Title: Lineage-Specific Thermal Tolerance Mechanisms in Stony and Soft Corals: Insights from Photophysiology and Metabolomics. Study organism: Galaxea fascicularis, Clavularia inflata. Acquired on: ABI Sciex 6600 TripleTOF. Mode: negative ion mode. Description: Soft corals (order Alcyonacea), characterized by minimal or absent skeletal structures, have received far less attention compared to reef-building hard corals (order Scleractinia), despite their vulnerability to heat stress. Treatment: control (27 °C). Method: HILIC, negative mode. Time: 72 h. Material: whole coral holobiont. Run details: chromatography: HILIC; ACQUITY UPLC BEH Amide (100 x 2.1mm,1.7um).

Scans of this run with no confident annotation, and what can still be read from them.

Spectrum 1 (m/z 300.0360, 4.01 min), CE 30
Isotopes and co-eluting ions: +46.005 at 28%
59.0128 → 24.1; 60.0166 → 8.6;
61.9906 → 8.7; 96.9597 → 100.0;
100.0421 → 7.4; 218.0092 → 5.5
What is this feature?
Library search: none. Candidate ion formulas, none certain: C12H14NO4S2-, score 0.20. Precursor loses C8H13NO5 to 96.9597. Fragments with one fitting formula: 100.0421 C4H6NO2-, 59.0128 C2H3O2-.

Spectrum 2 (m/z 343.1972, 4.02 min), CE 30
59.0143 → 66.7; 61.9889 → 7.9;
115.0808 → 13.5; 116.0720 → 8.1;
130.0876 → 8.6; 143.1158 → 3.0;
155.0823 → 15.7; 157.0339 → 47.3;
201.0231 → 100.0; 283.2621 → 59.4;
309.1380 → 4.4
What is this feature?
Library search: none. No confident formula. Fragments with one fitting formula: 116.0720 C5H10NO2-, 59.0143 C2H3O2-. The spectrum may be mixed.

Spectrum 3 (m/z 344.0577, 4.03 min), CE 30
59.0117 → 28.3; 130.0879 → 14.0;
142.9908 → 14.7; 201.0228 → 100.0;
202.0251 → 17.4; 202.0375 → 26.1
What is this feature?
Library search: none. Candidate ion formulas, none certain: C12H14N3O7S-, score 0.14. The spectrum may be mixed.

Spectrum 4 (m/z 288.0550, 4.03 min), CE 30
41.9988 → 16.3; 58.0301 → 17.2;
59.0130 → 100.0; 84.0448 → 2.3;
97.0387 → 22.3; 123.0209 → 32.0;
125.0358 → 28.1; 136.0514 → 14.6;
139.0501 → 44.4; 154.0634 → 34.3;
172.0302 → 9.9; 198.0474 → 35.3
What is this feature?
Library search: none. Candidate ion formulas, none certain: C14H11ClN3O2-, score 0.14. Fragments with one fitting formula: 59.0130 C2H3O2-, 58.0301 C2H4NO-.

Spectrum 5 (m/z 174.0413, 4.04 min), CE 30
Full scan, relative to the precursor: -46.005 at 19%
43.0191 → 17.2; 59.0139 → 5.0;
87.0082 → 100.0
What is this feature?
Composition C6H8NO5-; not identified further. (p = 0.92).
Fragment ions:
  87.0082 = C3H3O3-
  59.0139 = C2H3O2-
  43.0191 = C2H3O-

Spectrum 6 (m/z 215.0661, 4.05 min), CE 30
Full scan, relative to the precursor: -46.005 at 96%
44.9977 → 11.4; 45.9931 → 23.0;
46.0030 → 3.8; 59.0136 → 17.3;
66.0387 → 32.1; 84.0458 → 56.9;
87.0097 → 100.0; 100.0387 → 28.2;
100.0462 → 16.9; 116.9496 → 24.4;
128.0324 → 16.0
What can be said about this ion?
Best ion formula, uncertain: C8H11N2O5-. (p = 0.50).
Fragment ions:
  100.0387 = C4H6NO2-
  87.0097 = C3H3O3-
  84.0458 = C4H6NO-
  59.0136 = C2H3O2-
  44.9977 = CHO2-

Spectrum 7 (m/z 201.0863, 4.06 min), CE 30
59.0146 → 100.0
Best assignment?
Likely formula C8H14N2O4 ([M-H]-, ion C8H13N2O4-). This scan alone may not settle the call. (p = 0.74) The spectrum may be mixed.
Fragment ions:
  59.0146 = C2H3O2-

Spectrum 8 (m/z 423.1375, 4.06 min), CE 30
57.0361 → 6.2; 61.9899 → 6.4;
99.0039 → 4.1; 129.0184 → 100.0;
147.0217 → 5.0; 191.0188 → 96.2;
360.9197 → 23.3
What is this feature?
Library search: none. Candidate ion formulas, none certain: C19H23N2O9-, score 0.12; C23H23N2O4S-, score 0.10. Fragments with one fitting formula: 57.0361 C3H5O-. The spectrum may be mixed.

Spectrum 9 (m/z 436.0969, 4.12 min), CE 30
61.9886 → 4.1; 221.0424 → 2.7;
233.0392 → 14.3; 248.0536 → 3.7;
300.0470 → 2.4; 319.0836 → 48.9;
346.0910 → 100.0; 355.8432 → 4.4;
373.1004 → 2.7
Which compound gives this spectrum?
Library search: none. Candidate ion formulas, none certain: C18H18N3O10-, score 0.26.

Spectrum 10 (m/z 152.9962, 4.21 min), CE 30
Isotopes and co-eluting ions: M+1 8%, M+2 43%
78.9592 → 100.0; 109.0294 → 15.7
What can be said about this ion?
Composition C3H6O5P-; not identified further. (p = 1.00).
Fragment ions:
  78.9592 = O3P-

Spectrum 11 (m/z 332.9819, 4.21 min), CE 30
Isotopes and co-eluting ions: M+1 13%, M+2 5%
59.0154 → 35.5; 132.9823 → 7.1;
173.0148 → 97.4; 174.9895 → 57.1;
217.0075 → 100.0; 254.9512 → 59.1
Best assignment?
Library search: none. Candidate ion formulas, none certain: C10H6FN2O8S-, score 0.69. If right, neutral C10H7FN2O8S, [M-H]-. Fragments with one fitting formula: 59.0154 C2H3O2-.

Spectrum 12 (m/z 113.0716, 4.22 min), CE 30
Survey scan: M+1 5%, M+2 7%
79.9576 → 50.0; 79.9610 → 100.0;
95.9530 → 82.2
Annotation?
Best ion formula, uncertain: C5H9N2O-. Much of the strong signal is not assigned to this ion.

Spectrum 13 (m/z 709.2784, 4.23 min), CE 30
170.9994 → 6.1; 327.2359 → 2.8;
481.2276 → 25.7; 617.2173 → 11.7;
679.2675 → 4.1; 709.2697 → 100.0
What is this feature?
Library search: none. Candidate ion formulas, none certain: C31H50O16P-, score 0.24; C38H46O11P-, score 0.10. Precursor loses CH2O to 679.2675.

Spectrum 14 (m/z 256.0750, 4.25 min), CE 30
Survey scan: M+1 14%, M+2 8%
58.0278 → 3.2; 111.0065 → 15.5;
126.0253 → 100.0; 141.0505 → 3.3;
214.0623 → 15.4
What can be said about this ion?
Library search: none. Candidate ion formulas, none certain: C10H14N3O3S-, score 0.71. If right, neutral C10H15N3O3S, [M-H]-.

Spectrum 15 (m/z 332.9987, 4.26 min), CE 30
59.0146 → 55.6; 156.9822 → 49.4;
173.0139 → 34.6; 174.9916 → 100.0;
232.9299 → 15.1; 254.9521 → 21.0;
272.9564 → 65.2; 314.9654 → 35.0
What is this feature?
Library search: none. No confident formula. Precursor loses C6H6 to 254.9521. Fragments with one fitting formula: 59.0146 C2H3O2-.

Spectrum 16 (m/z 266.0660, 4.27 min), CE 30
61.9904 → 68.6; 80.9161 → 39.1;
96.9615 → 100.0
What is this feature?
Best ion formula, uncertain: C10H13NNaO6-. This ion alone may not settle the call. Much of the strong signal is not assigned to this ion. The spectrum may be mixed.
